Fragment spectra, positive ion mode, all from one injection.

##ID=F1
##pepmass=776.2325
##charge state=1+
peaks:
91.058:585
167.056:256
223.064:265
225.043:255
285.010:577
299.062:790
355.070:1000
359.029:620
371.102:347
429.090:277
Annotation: Likely siloxane background ion. Confidence 0.95. It comes off at 10.7 min.

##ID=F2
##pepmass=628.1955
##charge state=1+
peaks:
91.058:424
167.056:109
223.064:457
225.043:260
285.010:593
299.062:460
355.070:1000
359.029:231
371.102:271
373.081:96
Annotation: Likely siloxane background ion. Confidence 0.95. It comes off at 10.7 min.

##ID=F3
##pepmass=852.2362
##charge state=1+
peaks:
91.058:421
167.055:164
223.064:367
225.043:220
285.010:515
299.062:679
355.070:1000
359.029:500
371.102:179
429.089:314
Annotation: Likely siloxane background ion. Confidence 0.95. It comes off at 10.9 min.

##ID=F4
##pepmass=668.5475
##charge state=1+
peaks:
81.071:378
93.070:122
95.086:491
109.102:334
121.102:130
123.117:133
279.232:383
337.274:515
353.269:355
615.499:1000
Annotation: Ion formula probably C39H74NO7+. It comes off at 10.9 min.

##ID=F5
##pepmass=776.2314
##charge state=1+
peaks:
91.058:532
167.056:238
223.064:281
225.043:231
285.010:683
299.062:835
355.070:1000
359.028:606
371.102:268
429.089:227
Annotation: Likely siloxane background ion. Confidence 0.95. It comes off at 10.9 min.

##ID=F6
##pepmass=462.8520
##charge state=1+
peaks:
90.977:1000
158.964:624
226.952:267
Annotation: Probably not a sample metabolite as such: salt cluster ion, C4H8O10Cl2Na6K+. Confidence 0.87. It comes off at 11.1 min.

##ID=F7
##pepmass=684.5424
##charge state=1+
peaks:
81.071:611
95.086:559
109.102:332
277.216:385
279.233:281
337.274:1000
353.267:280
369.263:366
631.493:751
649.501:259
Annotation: Small ions: 109.102 C8H13+, 95.086 C7H11+, 81.071 C6H9+. No formula scored well. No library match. It comes off at 10.7 min.

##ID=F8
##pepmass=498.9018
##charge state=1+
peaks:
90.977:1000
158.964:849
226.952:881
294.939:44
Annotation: Probably not a sample metabolite as such: salt cluster ion, C7H3O10F6Na6+. Confidence 0.96. It comes off at 11.1 min.

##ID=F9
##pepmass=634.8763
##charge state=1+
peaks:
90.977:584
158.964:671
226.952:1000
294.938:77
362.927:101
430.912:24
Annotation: Likely inorganic or metal-containing ion. Confidence 0.80. It comes off at 11.0 min.

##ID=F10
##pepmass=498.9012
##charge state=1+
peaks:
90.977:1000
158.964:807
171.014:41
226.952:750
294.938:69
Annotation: Probably not a sample metabolite as such: salt cluster ion, C7H3O10F6Na6+. Confidence 0.96. It comes off at 11.0 min.

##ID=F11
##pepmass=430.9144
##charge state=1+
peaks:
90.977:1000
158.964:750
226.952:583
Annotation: Probably not a sample metabolite as such: salt cluster ion, C6H6O12Na7+. Confidence 0.84. It comes off at 11.0 min.

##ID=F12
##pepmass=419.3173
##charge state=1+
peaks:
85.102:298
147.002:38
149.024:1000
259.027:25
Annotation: Tentatively Diisononyl phthalate, CC(C)CCCCCCOC(=O)c1ccccc1C(=O)OCCCCCCC(C)C or a related isomer (C26H42O4, [M+H]+). Confidence 0.52. It comes off at 11.0 min.
Candidates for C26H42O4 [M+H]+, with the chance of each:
- Diisononyl phthalate, CC(C)CCCCCCOC(=O)c1ccccc1C(=O)OCCCCCCC(C)C: 45%
- not listed: 55%

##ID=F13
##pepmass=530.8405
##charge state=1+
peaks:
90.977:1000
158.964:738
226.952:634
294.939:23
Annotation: Probably not a sample metabolite as such: salt cluster ion, C5H9O12Cl2Na7K+. Confidence 0.85. It comes off at 11.0 min.

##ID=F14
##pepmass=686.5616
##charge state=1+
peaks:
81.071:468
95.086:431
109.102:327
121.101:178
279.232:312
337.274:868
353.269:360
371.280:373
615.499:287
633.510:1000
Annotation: Small ions: 121.101 C9H13+, 109.102 C8H13+, 95.086 C7H11+, 81.071 C6H9+. No formula scored well. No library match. It comes off at 10.6 min.

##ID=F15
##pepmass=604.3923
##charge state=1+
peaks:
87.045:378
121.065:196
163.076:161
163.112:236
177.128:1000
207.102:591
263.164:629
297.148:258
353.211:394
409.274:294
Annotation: Small ions: 121.065 C8H9O+, 87.045 C4H7O2+. No formula scored well. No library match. It comes off at 10.6 min.

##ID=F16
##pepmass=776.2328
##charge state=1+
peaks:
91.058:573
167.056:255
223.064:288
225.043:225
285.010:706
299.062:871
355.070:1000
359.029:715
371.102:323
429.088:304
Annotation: Likely siloxane background ion. Confidence 0.95. It comes off at 10.9 min.

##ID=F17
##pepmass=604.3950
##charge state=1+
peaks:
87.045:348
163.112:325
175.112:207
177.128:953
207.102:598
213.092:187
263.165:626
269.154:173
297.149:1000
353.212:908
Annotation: Small ions: 87.045 C4H7O2+. Candidate ion formulas, none certain: C33H54N3O7+ 0.10. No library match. It comes off at 10.7 min.

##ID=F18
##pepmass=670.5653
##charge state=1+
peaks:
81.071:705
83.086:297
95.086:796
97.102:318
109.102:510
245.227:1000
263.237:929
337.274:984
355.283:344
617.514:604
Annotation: Likely formula C39H72O7 ([M+NH4]+, ion C39H76NO7+). Confidence 0.94. It comes off at 11.0 min.

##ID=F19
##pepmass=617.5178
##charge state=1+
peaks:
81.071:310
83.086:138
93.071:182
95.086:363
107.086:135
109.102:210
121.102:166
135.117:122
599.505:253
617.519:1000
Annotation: Ion formula probably C39H69O5+. Confidence 0.70. It comes off at 10.8 min.

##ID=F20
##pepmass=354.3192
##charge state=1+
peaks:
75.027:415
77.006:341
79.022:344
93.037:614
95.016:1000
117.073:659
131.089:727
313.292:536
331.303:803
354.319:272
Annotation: No formula scored well. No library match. It comes off at 10.7 min.

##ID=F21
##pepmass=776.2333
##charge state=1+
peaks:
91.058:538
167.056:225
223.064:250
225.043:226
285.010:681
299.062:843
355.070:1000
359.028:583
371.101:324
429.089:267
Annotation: Likely siloxane background ion. Confidence 0.95. It comes off at 11.0 min.

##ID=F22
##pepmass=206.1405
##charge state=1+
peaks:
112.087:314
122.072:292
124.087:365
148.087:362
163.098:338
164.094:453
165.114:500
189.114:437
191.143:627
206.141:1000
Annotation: Precursor loses NH3 to 189.114, C3H6 to 164.094. The ion is C10H16N5+. Confidence 0.97. It comes off at 11.0 min.

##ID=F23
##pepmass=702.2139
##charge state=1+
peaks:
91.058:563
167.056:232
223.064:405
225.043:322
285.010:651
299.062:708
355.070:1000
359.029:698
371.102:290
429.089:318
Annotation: Likely siloxane background ion. Confidence 0.95. It comes off at 10.8 min.

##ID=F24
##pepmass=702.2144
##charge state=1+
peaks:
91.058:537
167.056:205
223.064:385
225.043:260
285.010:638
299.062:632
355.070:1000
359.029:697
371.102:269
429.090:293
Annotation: Likely siloxane background ion. Confidence 0.95. It comes off at 10.7 min.

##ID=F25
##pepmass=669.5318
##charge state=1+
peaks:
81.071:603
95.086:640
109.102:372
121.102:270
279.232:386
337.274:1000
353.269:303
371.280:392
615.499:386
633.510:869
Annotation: Ion formula probably C39H73O8+. It comes off at 10.6 min.

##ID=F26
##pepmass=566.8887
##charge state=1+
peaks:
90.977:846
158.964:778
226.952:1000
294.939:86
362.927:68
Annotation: Likely inorganic or metal-containing ion. Confidence 0.80. It comes off at 11.0 min.

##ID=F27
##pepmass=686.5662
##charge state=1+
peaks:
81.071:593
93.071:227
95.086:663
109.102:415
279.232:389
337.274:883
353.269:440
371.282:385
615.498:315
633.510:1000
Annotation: Small ions: 109.102 C8H13+, 95.086 C7H11+, 93.071 C7H9+, 81.071 C6H9+. No formula scored well. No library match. It comes off at 10.7 min.

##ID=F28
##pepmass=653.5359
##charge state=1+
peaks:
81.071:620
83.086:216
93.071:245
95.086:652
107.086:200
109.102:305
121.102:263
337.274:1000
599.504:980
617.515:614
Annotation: Precursor loses 2 H2O to 617.515, 3 H2O to 599.504. Ion formula probably C39H73O7+. It comes off at 10.9 min.

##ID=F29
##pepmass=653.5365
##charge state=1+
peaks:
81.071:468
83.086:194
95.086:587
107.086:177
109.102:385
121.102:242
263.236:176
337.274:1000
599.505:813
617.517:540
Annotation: Precursor loses 2 H2O to 617.517, 3 H2O to 599.505. Ion formula probably C39H73O7+. It comes off at 11.0 min.

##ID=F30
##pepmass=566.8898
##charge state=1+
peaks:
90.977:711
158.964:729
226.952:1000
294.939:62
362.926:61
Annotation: Likely inorganic or metal-containing ion. Confidence 0.80. It comes off at 11.1 min.

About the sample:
Mass spectrometer: Q Exactive
Sample: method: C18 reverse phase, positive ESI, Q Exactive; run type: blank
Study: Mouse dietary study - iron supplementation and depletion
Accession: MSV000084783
